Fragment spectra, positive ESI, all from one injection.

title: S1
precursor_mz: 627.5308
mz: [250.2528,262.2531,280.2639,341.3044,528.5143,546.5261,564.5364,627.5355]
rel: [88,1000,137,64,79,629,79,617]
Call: Formula candidates: C36H71N2O6+ (96% of fragment height). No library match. tR 416 s.

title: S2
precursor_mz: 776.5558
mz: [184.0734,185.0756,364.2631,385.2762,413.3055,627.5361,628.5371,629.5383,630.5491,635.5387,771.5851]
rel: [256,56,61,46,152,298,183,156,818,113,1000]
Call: Mass differences fit C2H8NO4P to 635.5387. Best ion formula, uncertain: C45H79NO7P+. Class: Glycerophospholipids. This scan alone may not settle the call. tR 417 s.

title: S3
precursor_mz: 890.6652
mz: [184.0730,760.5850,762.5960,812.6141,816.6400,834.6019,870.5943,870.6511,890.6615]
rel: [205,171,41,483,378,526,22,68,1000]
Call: Mass differences fit C4H8 to 834.6019, C6H6 to 812.6141. No formula scored well. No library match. tR 422 s.

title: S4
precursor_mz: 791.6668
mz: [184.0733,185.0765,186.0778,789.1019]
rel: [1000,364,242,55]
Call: Best ion formula, uncertain: C44H92N2O7P+. tR 432 s.

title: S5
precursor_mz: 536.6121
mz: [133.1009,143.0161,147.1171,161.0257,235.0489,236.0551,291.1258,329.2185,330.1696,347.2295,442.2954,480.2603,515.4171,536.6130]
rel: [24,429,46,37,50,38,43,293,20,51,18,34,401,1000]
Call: Fragments with one fitting formula: 147.1171 C11H15+, 133.1009 C10H13+. No formula scored well. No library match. tR 436 s.

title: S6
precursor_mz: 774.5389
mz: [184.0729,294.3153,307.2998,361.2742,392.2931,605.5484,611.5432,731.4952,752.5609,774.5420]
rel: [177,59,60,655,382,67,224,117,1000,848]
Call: The ion is C43H78NNaO7P+. Another ion of the same compound would help confirm this. tR 436 s.

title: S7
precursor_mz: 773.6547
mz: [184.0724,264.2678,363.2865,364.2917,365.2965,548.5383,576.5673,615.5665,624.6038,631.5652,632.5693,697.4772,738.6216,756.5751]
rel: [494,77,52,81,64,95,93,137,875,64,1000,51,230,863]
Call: Best ion formula, uncertain: C44H90N2O6P+. tR 442 s.

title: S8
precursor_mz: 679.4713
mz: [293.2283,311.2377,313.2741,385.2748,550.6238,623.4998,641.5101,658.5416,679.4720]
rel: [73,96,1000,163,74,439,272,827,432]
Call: Best ion formula, uncertain: C41H68KO5+. tR 446 s.

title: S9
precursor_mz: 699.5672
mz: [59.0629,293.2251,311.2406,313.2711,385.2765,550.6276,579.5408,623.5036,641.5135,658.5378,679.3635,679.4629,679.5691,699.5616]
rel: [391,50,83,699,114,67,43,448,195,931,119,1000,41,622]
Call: The ion is C43H75N2O5+. Another ion of the same compound would help confirm this. tR 447 s.

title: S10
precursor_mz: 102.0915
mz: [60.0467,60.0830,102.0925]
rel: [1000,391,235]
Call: Best ion formula, uncertain: C5H12NO+. tR 448 s.

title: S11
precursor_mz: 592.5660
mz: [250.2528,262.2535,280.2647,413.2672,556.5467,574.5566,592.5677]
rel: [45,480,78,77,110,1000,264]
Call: Mass differences fit H2O to 574.5566, 2 H2O to 556.5467. Tentatively the lipid Cer 38:2;O2 (C38H73NO3, [M+H]+). tR 449 s.

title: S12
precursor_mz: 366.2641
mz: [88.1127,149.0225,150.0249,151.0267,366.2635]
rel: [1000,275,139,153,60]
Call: Fragments with one fitting formula: 88.1127 C5H14N+. Formula candidates: C21H36NO4+ (70% of fragment height). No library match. tR 451 s.

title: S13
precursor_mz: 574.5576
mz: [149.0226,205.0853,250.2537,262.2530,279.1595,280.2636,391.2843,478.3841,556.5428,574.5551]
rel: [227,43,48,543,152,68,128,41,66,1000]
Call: Tentatively the lipid Cer 38:2;O2 (C38H73NO3, [M+H-H2O]+). tR 452 s.

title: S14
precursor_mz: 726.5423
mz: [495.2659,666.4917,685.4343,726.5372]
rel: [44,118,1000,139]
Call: The ion is C39H78NNaO7P+. Another ion of the same compound would help confirm this. Much of the strong signal is not assigned to this ion. tR 454 s.

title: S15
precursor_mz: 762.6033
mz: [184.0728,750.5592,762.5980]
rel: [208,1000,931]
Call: Best ion formula, uncertain: C42H85NO8P+. tR 455 s.

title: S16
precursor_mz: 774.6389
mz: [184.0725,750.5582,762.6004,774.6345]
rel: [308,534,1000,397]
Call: Best ion formula, uncertain: C44H89NO7P+. Much of the strong signal is not assigned to this ion. tR 455 s.

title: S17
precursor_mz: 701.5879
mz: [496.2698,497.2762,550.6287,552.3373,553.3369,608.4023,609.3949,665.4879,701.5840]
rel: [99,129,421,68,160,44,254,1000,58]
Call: Best ion formula, uncertain: C43H77N2O5+. Another ion of the same compound would help confirm this. Much of the strong signal is not assigned to this ion. tR 456 s.

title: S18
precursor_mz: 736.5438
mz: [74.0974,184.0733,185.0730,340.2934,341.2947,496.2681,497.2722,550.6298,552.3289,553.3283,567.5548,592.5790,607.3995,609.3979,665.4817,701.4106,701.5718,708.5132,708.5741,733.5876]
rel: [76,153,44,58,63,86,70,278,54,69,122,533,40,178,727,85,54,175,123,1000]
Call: Mass differences fit C2H4 to 708.5132. Fragments with one fitting formula: 74.0974 C4H12N+. No formula scored well. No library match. tR 457 s.

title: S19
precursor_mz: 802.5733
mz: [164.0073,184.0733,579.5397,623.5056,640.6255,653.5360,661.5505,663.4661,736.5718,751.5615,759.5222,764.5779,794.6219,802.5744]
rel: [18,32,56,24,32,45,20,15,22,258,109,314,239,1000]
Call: The ion is C45H82NNaO7P+. Another ion of the same compound would help confirm this. tR 457 s.

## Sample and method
Species: Mus musculus
Time: 1 year old
Material: retinal tissue
Method: QTOF positive mode
Genotype: ABCA1/ABCG1 double knockout, RPE specific (Tyrosinase Cre)
Sex: male
Dataset: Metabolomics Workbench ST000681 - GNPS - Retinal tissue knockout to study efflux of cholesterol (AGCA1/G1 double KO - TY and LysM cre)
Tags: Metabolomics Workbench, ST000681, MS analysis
